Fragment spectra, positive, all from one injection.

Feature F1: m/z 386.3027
strong (>30%): 72.0800 [C4H10N+] 86.0962 [C5H12N+]
medium (5-30%): 44.0488 [C2H6N+] 69.0690 [C5H9+] 132.1020 [C6H14NO2+]
weak (<5%): 55.0534 144.0815
Which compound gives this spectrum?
Ion C20H40N3O4+, likely [M+H]+ of C20H39N3O4; structure open. This scan alone may not settle the call. Elutes at 4.7 min.

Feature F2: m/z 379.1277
strong (>30%): 277.0965 [C17H13N2O2+ (loss of C2H7NaO3)] 295.1027 [C15H16N2NaO3+ (loss of C4H4O2)]
medium (5-30%): 58.0645 [C3H8N+] 79.0533 [C6H7+] 81.0324 [C5H5O+] 107.0088 130.0657 [C9H8N+] 149.0606 177.9798 187.1116 [C13H15O+ (loss of C6H5N2NaO4)] 251.1188 [C16H15N2O+ (loss of C3H5NaO4)] 267.1109 299.0332 305.0153
weak (<5%): 86.0962 110.0724 145.1040 158.1142 160.0759 211.0443 223.0909 295.7195
Annotation?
Ion formula probably C19H20N2NaO5+. Another ion of the same compound would help confirm this. Elutes at 4.7 min.

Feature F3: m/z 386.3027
strong (>30%): 174.1490 [C9H20NO2+] 185.1654 [C10H21N2O+] 213.1597 [C11H21N2O2+ (loss of C9H19NO2)]
medium (5-30%): 72.0804 [C4H10N+] 86.0964 [C5H12N+] 132.1016 [C6H14NO2+] 273.2164 [C14H29N2O3+ (loss of C6H11NO)] 287.2333 [C15H31N2O3+ (loss of C5H9NO)] 386.3004 [precursor]
weak (<5%): 144.0815 171.0903 186.1669 227.1730 318.1798 319.1808 368.1669 369.2166
Which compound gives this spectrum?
Ion C20H40N3O4+, likely [M+H]+ of C20H39N3O4; structure open. Class: Polypeptides. Elutes at 4.7 min.

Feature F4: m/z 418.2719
strong (>30%): 70.0647 [C4H8N+] 194.0808 [C10H12NO3+] 271.2004 [C14H27N2O3+ (loss of C9H9NO)] 305.1853 [C17H25N2O3+ (loss of C6H11NO)]
medium (5-30%): 86.0960 [C5H12N+] 120.0809 [C8H10N+] 137.0231 [C7H5O3+] 155.1173 [C8H15N2O+] 166.0862 [C9H12NO2+] 174.1473 [C9H20NO2+] 183.1490 [C10H19N2O+] 208.0942 208.1337 [C12H18NO2+] 211.1436 [C11H19N2O2+] 215.1159 [C13H15N2O+] 229.1507 263.1376 [C14H19N2O3+ (loss of C9H17NO)] 282.1820 305.2756 350.1234 354.1522 418.2684 [precursor]
What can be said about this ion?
Ion formula probably C23H36N3O4+. Elutes at 4.7 min.

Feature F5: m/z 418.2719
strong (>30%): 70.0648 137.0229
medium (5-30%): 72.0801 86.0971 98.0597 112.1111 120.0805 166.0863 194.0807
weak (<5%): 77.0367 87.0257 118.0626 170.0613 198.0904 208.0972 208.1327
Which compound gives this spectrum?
By mass alone: 120.0805 C8H10N+, 112.1111 C7H14N+, 86.0971 C5H12N+, 72.0801 C4H10N+, 70.0648 C4H8N+. Possible markers: 120.0805 (phenylalanine immonium), 70.0648 (proline immonium). Formula candidates: C23H36N3O4+ (score 0.26, explains 88%). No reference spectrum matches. Elutes at 4.7 min.

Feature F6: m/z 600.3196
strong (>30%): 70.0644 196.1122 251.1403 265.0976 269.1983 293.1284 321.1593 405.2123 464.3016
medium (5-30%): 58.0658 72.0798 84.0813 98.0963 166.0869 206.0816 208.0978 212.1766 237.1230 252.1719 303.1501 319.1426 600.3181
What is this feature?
By mass alone: 166.0869 C9H12NO2+, 98.0963 C6H12N+, 84.0813 C5H10N+, 72.0798 C4H10N+, 70.0644 C4H8N+, 58.0658 C3H8N+. Possible markers: 84.0813 (lysine or pipecolate immonium), 70.0644 (proline immonium). No formula scored well. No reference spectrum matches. Elutes at 4.7 min.

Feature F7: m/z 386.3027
strong (>30%): 174.1496 185.1650 [C10H21N2O+] 213.1596 [C11H21N2O2+ (loss of C9H19NO2)]
medium (5-30%): 86.0959 [C5H12N+] 184.1126 [C13H14N+] 318.1848 368.1702 369.2173 386.3055
weak (<5%): 102.0458 161.0963 171.0903 [C11H11N2+] 227.1561 273.2179 285.1593 292.2646 308.1446 326.1558 326.2447 330.1808 340.2576 369.1476
Identity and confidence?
Ion C20H40N3O4+, likely [M+H]+ of C20H39N3O4; structure open. Class: Polypeptides. Elutes at 4.7 min.

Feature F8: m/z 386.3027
strong (>30%): 86.0962 [C5H12N+]
medium (5-30%): 72.0802 [C4H10N+] 112.0750 [C6H10NO+] 132.1014 [C6H14NO2+]
weak (<5%): 43.0534 69.0687 73.0839 127.0525 144.0792 158.0957 162.0896 171.0932 184.1088 196.1109 198.0910 256.1507 307.1441
What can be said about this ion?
Ion C20H40N3O4+, likely [M+H]+ of C20H39N3O4; structure open. This scan alone may not settle the call. Elutes at 4.8 min.

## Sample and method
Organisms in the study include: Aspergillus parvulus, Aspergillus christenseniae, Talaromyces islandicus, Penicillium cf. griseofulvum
Acquired on: 6545 Q-TOF LC/MS
Project: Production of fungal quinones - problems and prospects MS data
